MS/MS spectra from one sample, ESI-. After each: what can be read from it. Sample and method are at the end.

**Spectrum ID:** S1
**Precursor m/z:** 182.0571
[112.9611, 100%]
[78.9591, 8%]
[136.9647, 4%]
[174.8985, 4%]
Ion formula probably C7H8N3O3-. This ion alone may not settle the call. Much of the strong signal is not assigned to this ion. It comes off at 4.7 min. Energy setting: 30.

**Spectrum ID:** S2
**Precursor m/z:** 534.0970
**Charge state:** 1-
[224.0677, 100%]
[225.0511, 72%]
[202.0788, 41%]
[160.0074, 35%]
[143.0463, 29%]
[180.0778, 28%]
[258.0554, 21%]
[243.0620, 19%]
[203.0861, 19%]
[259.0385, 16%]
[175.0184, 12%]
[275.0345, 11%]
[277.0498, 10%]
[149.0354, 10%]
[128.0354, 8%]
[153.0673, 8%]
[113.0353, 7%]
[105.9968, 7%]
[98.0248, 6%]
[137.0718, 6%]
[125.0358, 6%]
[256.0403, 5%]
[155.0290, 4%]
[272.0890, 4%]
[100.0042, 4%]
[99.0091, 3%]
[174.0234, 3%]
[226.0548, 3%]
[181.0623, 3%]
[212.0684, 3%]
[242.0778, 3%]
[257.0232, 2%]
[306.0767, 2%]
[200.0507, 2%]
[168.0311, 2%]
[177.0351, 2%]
Tentative formulas, best first: C18H24N5O10S2- 0.11. By mass alone: 153.0673 C7H9N2O2-, 149.0354 C7H5N2O2-, 143.0463 C5H7N2O3-, 137.0718 C7H9N2O-, 128.0354 C5H6NO3-, 125.0358 C5H5N2O2-, 113.0353 C4H5N2O2-, 98.0248 C4H4NO2-. It comes off at 4.8 min. Energy setting: 30.

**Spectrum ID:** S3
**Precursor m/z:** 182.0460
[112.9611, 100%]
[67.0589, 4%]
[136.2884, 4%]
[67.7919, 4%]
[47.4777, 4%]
Ion formula probably C8H8NO4-. This ion alone may not settle the call. Much of the strong signal is not assigned to this ion. It comes off at 4.3 min. Energy setting: 30.

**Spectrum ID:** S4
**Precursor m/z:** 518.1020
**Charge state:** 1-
[224.0677, 100%] C9H10N3O4-
[227.0674, 27%]
[180.0778, 27%] C8H10N3O2-
[258.0555, 23%]
[183.0776, 19%] C8H11N2O3-
[256.0396, 19%]
[202.0788, 17%]
[105.9968, 15%] C2H4NO2S-
[149.0357, 15%] C7H5N2O2-
[261.0552, 12%]
[203.0863, 9%]
[113.0357, 8%] C4H5N2O2-
[155.0828, 8%] C7H11N2O2-
[98.0247, 6%] C4H4NO2-
[225.0730, 5%]
[153.0669, 5%] C7H9N2O2-
[259.0363, 5%]
[127.0511, 4%] C5H7N2O2-
[140.0715, 4%] C7H10NO2-
[155.0287, 4%] C6H7N2OS-
[165.0671, 4%] C8H9N2O2-
[143.0461, 4%]
[74.0248, 3%]
[100.0041, 3%]
[166.0628, 3%]
[212.0683, 3%]
[97.0407, 3%]
[137.0717, 3%]
[137.0357, 3%]
[158.0282, 2%]
[177.0348, 2%]
Ion C18H24N5O9S2-, likely [M-H]- of C18H25N5O9S2; structure open. It comes off at 3.8 min. Energy setting: 30.
Ranked candidates for C18H25N5O9S2 [M-H]-: N#CCCC(=O)NC(CSSCC(NC(=O)CCC=O)C(=O)NCC(=O)O)C(=O)NCC(=O)O (in silico) 13%; none of these 87%

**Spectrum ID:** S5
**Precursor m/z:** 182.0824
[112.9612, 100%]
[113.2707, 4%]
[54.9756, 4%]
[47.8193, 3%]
Ion formula probably C9H12NO3-. This ion alone may not settle the call. Much of the strong signal is not assigned to this ion. The spectrum may be mixed. It comes off at 4.8 min. Energy setting: 30.

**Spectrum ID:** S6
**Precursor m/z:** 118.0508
[73.0295, 100%] C3H5O2-
[76.9700, 19%]
[99.0087, 10%]
[74.0328, 6%]
[101.0065, 3%]
[94.9807, 3%]
Ion C4H8NO3-, likely [M-H]- of C4H9NO3; structure open. It comes off at 4.5 min. Energy setting: 30.
Ranked candidates for C4H9NO3 [M-H]-: 3-amino-3-hydroxy-2-methylpropanoic acid, CC(C(=O)O)C(N)O 5%; threonine, CC(O)C(N)C(=O)O 5%; none of these 90%

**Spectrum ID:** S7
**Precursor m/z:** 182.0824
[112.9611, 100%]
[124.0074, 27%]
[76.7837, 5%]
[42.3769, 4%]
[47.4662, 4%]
Ion formula probably C9H12NO3-. This ion alone may not settle the call. Much of the strong signal is not assigned to this ion. It comes off at 4.1 min. Energy setting: 30.

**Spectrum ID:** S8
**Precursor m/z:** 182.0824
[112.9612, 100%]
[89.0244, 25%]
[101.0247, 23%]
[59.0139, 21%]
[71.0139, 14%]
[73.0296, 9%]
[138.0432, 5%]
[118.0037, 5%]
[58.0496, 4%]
Ion formula probably C9H12NO3-. The spectrum may be mixed. It comes off at 4.7 min. Energy setting: 30.

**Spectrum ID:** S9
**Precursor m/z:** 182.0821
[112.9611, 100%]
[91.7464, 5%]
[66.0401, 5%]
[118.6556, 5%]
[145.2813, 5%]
Ion formula probably C9H12NO3-. This ion alone may not settle the call. Much of the strong signal is not assigned to this ion. It comes off at 4.2 min. Energy setting: 30.

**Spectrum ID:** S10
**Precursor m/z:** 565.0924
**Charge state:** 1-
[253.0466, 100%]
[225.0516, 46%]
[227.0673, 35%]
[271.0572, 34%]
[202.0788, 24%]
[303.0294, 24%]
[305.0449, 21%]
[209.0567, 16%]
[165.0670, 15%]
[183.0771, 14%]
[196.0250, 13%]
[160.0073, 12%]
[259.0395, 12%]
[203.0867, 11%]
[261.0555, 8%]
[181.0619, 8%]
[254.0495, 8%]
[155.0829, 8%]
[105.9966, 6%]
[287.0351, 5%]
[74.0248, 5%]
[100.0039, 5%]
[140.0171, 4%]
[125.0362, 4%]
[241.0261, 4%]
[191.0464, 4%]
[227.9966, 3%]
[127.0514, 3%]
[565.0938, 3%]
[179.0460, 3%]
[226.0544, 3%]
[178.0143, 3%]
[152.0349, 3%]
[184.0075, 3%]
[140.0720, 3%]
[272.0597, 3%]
Tentative formulas, best first: C27H21N2O10S- 0.57. If right, neutral C27H22N2O10S, [M-H]-. Under C27H21N2O10S-: main product ions: 271.0572 C10H11N2O7-, 253.0466 C10H9N2O6-, 227.0673 C9H11N2O5-, 225.0516 C9H9N2O5-, 209.0567 C9H9N2O4-, 196.0250 C8H6NO5-, 183.0771 C8H11N2O3-, 181.0619 C8H9N2O3-, 165.0670 C8H9N2O2-, 160.0073 C5H6NO3S-, 155.0829 C7H11N2O2-, 140.0171 C6H6NOS-, 125.0362 C5H5N2O2-, 105.9966 C2H4NO2S-, 100.0039 C3H2NO3-, 74.0248 C2H4NO2-. It comes off at 4.7 min. Energy setting: 30.

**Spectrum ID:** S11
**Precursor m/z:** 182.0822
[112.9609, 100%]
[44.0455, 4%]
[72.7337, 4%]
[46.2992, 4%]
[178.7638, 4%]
The ion is C9H12NO3-. This ion alone may not settle the call. Much of the strong signal is not assigned to this ion. It comes off at 4.4 min. Energy setting: 30.

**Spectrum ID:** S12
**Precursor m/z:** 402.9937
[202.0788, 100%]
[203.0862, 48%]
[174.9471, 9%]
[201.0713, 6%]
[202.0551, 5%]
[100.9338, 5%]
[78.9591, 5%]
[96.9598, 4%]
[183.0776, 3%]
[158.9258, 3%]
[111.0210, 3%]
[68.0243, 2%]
Ion formula probably C9H13N2O12P2-. A better scan would help confirm this. Much of the strong signal is not assigned to this ion. It comes off at 4.8 min. Energy setting: 30.

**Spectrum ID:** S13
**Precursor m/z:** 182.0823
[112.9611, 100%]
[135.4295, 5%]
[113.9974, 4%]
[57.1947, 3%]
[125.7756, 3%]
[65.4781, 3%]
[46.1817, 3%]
Ion formula probably C9H12NO3-. This ion alone may not settle the call. Much of the strong signal is not assigned to this ion. It comes off at 4.3 min. Energy setting: 30.

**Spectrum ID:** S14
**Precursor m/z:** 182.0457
[112.9610, 100%]
[89.0243, 64%] C3H5O3-
[59.0138, 44%] C2H3O2-
[101.0242, 42%] C4H5O3-
[71.0138, 38%] C3H3O2-
[73.0295, 20%] C3H5O2-
[119.0351, 14%]
[138.0427, 8%]
[78.9591, 8%]
[85.0301, 7%] C4H5O2-
[115.0405, 7%] C5H7O3-
[97.0294, 7%] C5H5O2-
[102.0283, 5%]
Ion C8H8NO4-, likely [M+CH3COO]- of C6H5NO2; structure open. This ion alone may not settle the call. The spectrum may be mixed. It comes off at 4.7 min. Energy setting: 30.

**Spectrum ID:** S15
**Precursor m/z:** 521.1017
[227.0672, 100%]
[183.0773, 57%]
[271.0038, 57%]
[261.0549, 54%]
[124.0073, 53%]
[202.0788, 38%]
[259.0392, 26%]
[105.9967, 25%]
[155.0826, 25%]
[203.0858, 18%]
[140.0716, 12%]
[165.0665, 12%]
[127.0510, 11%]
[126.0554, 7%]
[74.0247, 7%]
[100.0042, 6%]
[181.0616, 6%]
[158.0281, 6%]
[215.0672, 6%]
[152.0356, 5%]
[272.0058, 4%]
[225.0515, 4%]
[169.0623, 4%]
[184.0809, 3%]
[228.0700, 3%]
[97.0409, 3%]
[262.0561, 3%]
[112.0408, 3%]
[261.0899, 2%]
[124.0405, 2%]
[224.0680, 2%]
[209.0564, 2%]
Tentative formulas, best first: C18H25N4O10S2- 0.15. By mass alone: 165.0665 C8H9N2O2-, 155.0826 C7H11N2O2-, 140.0716 C7H10NO2-, 127.0510 C5H7N2O2-, 100.0042 C3H2NO3-, 74.0247 C2H4NO2-. It comes off at 4.1 min. Energy setting: 30.

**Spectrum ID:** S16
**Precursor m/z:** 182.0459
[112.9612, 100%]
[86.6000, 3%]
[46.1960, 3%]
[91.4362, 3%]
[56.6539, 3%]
The ion is C8H8NO4-. This ion alone may not settle the call. Much of the strong signal is not assigned to this ion. The spectrum may be mixed. It comes off at 4.4 min. Energy setting: 30.

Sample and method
MS platform: Thermo Orbitrap Exploris 120
Run type: pooled QC
Sample: material: Tumor cells; chromatography: HILIC; ACQUITY UPLC BEH Amide (150 x 2.1 mm, 1.7 μm)
Study: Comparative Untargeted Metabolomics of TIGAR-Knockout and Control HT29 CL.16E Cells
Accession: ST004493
